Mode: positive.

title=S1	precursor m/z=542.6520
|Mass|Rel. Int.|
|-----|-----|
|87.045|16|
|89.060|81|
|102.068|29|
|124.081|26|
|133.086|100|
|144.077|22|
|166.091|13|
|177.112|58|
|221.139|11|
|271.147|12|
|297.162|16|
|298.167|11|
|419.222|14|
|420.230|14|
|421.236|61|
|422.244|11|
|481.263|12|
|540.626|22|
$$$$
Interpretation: By mass alone: 89.060 C4H9O2+, 87.045 C4H7O2+. Possible markers: 89.060 (polyethylene glycol unit). Eluted at 4.9 min.

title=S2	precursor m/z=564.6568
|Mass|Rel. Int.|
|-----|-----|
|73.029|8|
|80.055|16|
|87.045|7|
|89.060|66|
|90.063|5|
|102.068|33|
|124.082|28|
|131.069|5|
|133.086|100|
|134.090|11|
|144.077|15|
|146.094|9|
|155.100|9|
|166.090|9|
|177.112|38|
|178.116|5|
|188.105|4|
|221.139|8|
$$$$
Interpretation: By mass alone: 89.060 C4H9O2+, 87.045 C4H7O2+, 73.029 C3H5O2+. Possible markers: 89.060 (polyethylene glycol unit). Eluted at 4.9 min.

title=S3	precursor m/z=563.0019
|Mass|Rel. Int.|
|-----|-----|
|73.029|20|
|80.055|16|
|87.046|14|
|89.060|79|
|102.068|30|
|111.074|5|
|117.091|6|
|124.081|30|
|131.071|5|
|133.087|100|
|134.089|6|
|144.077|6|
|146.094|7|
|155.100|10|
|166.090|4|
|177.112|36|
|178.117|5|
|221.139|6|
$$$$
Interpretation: By mass alone: 89.060 C4H9O2+, 87.046 C4H7O2+, 73.029 C3H5O2+. Possible markers: 89.060 (polyethylene glycol unit). Eluted at 4.9 min.

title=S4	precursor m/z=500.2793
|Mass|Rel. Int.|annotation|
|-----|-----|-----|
|123.041|4||
|139.012|1||
|139.076|1||
|180.102|2||
|181.084|4||
|195.104|2||
|237.113|2||
|267.121|2||
|295.155|2||
|345.144|5||
|363.157|3||
|376.151|2||
|380.331|93|C25H43NNa+|
|381.334|26||
|382.343|7||
|399.349|2||
|497.251|2||
|500.279|100|precursor|
$$$$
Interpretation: Ion formula probably C27H43NNaO4S+. Eluted at 5.0 min.
Structure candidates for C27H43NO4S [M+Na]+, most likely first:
  CC1CCC2C(C)C3C(CC4C5CC=C6CC(OS(=O)(=O)O)CCC6(C)C5CCC43C)N2C1 (in silico) (12%)
  other (88%)

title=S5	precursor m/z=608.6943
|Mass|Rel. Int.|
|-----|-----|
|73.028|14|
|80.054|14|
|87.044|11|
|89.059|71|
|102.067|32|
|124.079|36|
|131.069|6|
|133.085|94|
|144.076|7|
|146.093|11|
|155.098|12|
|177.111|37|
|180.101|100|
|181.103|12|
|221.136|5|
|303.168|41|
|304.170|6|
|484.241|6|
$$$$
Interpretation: By mass alone: 89.059 C4H9O2+, 87.044 C4H7O2+, 73.028 C3H5O2+. Possible markers: 89.059 (polyethylene glycol unit). Eluted at 5.0 min.

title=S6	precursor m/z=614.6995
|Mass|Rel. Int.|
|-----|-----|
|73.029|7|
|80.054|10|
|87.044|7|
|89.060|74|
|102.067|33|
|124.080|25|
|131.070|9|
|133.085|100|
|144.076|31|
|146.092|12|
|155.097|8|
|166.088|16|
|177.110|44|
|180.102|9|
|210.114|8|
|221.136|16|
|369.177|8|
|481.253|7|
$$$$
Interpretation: By mass alone: 89.060 C4H9O2+, 87.044 C4H7O2+, 73.029 C3H5O2+. Possible markers: 89.060 (polyethylene glycol unit). Eluted at 5.0 min.

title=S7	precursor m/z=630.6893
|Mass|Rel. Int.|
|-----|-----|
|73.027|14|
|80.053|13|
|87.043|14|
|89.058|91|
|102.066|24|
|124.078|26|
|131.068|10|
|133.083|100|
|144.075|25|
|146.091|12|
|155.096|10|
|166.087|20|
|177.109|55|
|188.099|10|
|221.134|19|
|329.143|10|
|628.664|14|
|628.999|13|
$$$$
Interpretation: By mass alone: 89.058 C4H9O2+, 87.043 C4H7O2+, 73.027 C3H5O2+. Possible markers: 89.058 (polyethylene glycol unit). Eluted at 5.0 min.

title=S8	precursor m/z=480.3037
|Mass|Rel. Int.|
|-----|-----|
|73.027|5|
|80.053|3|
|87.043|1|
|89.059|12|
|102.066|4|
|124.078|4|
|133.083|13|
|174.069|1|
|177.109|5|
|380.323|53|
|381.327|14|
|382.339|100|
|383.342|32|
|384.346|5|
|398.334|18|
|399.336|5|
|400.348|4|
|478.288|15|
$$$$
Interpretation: By mass alone: 89.059 C4H9O2+, 73.027 C3H5O2+. Eluted at 5.0 min.

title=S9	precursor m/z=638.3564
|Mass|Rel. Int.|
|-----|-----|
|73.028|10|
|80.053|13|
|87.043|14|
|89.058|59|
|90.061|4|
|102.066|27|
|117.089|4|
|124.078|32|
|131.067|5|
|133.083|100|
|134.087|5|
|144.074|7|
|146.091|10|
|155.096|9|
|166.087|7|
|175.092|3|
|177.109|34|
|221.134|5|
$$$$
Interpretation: By mass alone: 146.091 C5H12N3O2+, 89.058 C4H9O2+, 87.043 C4H7O2+, 73.028 C3H5O2+. Possible markers: 89.058 (polyethylene glycol unit). Eluted at 5.0 min.

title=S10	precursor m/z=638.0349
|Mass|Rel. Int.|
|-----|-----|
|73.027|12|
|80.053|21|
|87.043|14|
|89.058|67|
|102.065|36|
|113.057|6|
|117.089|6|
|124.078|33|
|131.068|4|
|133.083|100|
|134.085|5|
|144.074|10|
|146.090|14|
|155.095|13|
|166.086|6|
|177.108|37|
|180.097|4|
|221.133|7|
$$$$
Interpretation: By mass alone: 87.043 C4H7O2+, 73.027 C3H5O2+. Eluted at 5.0 min.

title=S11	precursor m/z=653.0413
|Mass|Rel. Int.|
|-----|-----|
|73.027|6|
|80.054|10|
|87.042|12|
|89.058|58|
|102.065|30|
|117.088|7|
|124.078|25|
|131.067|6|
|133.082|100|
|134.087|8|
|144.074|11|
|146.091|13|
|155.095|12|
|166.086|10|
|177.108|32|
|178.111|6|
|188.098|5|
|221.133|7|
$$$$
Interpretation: By mass alone: 146.091 C5H12N3O2+, 89.058 C4H9O2+, 73.027 C3H5O2+. Possible markers: 89.058 (polyethylene glycol unit). Eluted at 5.0 min.

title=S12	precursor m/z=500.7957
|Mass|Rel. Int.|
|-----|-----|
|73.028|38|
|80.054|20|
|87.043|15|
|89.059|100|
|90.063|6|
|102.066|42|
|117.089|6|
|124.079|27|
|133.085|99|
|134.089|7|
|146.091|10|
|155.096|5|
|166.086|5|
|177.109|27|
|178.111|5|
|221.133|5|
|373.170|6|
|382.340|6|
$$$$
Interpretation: By mass alone: 146.091 C5H12N3O2+, 89.059 C4H9O2+, 87.043 C4H7O2+, 73.028 C3H5O2+. Possible markers: 89.059 (polyethylene glycol unit). Eluted at 5.1 min.

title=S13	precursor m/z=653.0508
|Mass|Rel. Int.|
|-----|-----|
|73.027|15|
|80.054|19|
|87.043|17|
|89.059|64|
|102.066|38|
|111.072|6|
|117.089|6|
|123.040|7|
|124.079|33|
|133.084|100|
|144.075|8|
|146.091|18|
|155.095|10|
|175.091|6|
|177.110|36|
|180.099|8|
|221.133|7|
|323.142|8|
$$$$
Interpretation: By mass alone: 89.059 C4H9O2+, 87.043 C4H7O2+, 73.027 C3H5O2+. Possible markers: 89.059 (polyethylene glycol unit). Eluted at 5.1 min.

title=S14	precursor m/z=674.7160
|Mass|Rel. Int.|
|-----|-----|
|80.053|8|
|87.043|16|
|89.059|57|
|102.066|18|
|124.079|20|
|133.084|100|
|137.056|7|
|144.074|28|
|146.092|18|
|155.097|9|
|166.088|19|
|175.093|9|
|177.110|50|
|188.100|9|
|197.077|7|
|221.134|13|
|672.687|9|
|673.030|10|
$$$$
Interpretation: By mass alone: 89.059 C4H9O2+, 87.043 C4H7O2+. Possible markers: 89.059 (polyethylene glycol unit). Eluted at 5.1 min.

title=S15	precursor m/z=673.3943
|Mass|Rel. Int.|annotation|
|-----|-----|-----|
|80.054|9||
|87.043|11|C4H7O2+|
|89.059|74||
|102.067|35||
|115.074|8|C6H11O2+|
|117.088|12||
|124.078|37||
|133.084|100||
|144.075|40||
|146.092|23||
|155.095|9||
|166.087|35||
|175.094|9||
|177.110|50||
|188.100|12||
|221.134|14|C17H17+|
|223.091|8||
|481.252|8|C27H38NaO6+|
$$$$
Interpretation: Ion formula probably C36H58NaO10+. A better scan would help confirm this. Eluted at 5.1 min.
Structure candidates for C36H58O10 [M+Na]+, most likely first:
  CC1C(CO)CCC2(C(=O)OC3OC(CO)C(O)C(O)C3O)CCC3(C)C(=CCC4C5(C)CC(O)C(O)C(C)(C)C5CCC43C)C12 (6%)
  Rosamultin, CC1CCC2(C(=O)OC3OC(CO)C(O)C(O)C3O)CCC3(C)C(=CCC4C5(C)CC(O)C(O)C(C)(C)C5CCC43C)C2C1(C)O (4%)
  other (90%)

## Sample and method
Organism listed for the study: Homo sapiens
MS platform: maXis
Preparation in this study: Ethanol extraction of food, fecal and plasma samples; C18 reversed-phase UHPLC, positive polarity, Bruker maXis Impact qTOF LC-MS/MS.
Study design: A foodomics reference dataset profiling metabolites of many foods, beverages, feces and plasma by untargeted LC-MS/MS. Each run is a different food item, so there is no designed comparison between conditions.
Extract: ethanol
Method: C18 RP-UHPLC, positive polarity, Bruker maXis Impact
Dataset: CIAO C18-LC-MS/MS Positive Polarity
Keywords: fecal, plasma, food
Repository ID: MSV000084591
